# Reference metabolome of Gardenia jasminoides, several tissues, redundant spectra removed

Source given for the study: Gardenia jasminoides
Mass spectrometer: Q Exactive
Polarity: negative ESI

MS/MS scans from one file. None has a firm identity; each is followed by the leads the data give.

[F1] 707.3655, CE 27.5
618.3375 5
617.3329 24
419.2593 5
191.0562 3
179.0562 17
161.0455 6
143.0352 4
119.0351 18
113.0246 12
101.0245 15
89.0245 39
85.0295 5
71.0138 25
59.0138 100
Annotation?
Fragments: 89.0245 C3H5O3-, 59.0138 C2H3O2-. Ion formula probably C37H55O13-.

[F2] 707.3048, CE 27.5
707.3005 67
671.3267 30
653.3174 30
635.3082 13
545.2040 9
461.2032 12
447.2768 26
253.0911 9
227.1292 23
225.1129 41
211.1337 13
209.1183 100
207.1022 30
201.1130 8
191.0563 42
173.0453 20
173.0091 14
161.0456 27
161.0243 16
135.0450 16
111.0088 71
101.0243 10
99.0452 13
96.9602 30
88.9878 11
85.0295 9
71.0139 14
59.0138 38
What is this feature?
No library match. Formula: undetermined. By mass alone: 111.0088 C5H3O3-, 71.0139 C3H3O2-, 59.0138 C2H3O2-.

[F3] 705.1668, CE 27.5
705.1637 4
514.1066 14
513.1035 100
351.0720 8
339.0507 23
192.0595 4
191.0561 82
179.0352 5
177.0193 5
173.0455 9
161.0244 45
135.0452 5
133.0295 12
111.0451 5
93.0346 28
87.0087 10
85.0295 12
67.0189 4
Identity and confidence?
Assigned ions: 513.1035 C25H21O12-, 191.0561 C7H11O6-. Ion formula probably C32H33O18-.

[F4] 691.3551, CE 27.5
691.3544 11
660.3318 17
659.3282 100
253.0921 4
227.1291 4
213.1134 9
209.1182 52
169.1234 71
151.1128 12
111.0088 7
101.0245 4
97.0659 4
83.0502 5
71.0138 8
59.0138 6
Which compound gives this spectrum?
Main product ions: 659.3282 C32H51O14-, 209.1182 C12H17O3-, 169.1234 C10H17O2-, 151.1128 C10H15O-. A weak lead: MGDG 24:3;O5, C33H56O15, [M-H]-.

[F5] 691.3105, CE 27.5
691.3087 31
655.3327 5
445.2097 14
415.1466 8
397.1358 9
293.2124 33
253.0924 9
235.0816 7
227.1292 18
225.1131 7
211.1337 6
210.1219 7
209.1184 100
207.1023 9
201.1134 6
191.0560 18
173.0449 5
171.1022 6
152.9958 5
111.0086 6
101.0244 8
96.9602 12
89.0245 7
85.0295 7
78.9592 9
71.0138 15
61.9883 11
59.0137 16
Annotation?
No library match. Formula: undetermined. By mass alone: 101.0244 C4H5O3-, 71.0138 C3H3O2-, 59.0137 C2H3O2-.

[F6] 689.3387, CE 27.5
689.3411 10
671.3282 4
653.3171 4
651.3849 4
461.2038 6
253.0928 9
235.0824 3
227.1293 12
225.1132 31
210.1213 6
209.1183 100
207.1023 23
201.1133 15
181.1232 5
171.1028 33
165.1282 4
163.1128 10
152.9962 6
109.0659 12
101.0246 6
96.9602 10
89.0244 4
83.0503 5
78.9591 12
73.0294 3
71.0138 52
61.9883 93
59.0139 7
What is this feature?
Main product ions: 209.1183 C12H17O3-, 171.1028 C9H15O3-, 71.0138 C3H3O2-. Ion formula probably C33H53O15-.

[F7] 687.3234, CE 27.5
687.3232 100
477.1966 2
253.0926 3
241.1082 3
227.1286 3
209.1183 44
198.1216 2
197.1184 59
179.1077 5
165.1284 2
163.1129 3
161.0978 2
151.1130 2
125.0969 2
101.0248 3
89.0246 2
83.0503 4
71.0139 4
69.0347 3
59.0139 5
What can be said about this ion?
Fragment formulas: 209.1183 C12H17O3-, 197.1184 C11H17O3-, 179.1077 C11H15O2-, 83.0503 C5H7O-, 71.0139 C3H3O2-, 59.0139 C2H3O2-. Likely formula C33H52O15 ([M-H]-, ion C33H51O15-).

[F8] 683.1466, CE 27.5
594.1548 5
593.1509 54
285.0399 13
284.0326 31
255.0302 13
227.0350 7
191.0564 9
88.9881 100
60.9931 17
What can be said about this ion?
Fragment formulas: 593.1509 C27H29O15-, 227.0350 C13H7O4-, 191.0564 C7H11O6-, 88.9881 C2HO4-, 60.9931 CHO3-. Ion formula probably C29H31O19-.

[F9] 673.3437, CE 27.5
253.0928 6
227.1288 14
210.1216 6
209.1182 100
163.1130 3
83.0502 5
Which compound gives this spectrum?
Fragment formulas: 253.0928 C9H17O8-, 227.1288 C12H19O4-, 209.1182 C12H17O3-. Probably MGDG 24:4;O4, C33H54O14, as [M-H]-.

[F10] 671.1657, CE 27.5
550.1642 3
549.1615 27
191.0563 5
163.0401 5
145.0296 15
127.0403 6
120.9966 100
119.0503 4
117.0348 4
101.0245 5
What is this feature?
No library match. Formula: undetermined. By mass alone: 127.0403 C6H7O3-.

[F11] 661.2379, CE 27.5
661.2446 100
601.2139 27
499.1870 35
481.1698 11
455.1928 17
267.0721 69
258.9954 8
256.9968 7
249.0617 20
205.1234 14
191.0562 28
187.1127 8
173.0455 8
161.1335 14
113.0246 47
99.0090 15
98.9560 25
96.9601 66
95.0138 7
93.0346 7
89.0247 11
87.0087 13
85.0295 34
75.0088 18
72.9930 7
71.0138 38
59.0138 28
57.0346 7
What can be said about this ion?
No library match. Formula: undetermined. Neutral losses: C6H10O5 to 499.1870. By mass alone: 113.0246 C5H5O3-, 85.0295 C4H5O2-, 71.0138 C3H3O2-. Often a marker: 113.0246 (hexuronic acid or hexose fragment); isomers are possible.

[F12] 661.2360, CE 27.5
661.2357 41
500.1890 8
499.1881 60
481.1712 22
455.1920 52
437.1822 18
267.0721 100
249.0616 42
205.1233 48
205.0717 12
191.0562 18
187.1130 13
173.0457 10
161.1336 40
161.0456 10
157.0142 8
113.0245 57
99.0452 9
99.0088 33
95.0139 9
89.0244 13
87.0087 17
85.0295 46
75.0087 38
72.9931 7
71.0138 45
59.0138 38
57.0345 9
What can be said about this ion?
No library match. Candidate ion formulas, none certain: C29H41O17- (score 0.78, explains 100%). Under C29H41O17-: fragments: 455.1920 C22H31O10-, 267.0721 C9H15O9-, 205.1233 C13H17O2-, 113.0245 C5H5O3-.

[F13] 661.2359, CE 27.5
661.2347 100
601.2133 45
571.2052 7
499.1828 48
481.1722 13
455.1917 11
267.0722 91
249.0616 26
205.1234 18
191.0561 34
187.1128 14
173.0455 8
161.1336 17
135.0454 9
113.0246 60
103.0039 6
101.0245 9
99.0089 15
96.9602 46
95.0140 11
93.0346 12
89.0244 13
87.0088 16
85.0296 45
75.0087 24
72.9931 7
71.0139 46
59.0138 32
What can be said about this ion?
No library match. Candidate ion formulas, none certain: C29H41O17- (score 0.84, explains 94%). Under C29H41O17-: main product ions: 499.1828 C23H31O12-, 267.0722 C9H15O9-, 113.0246 C5H5O3-, 71.0139 C3H3O2-. Neutral losses: C6H10O5 to 499.1828, C6H12O6 to 481.1722.

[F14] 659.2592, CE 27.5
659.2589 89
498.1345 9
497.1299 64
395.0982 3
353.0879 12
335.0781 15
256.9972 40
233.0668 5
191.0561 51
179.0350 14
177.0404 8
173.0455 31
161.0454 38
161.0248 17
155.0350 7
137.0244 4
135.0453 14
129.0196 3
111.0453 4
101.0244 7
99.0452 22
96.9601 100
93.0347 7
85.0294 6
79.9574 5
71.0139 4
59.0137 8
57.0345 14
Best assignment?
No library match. Formula: undetermined. By mass alone: 99.0452 C5H7O2-, 59.0137 C2H3O2-, 57.0345 C3H5O-.

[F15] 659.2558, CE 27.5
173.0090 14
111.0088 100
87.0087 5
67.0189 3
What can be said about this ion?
Likely formula C30H44O16 ([M-H]-, ion C30H43O16-).
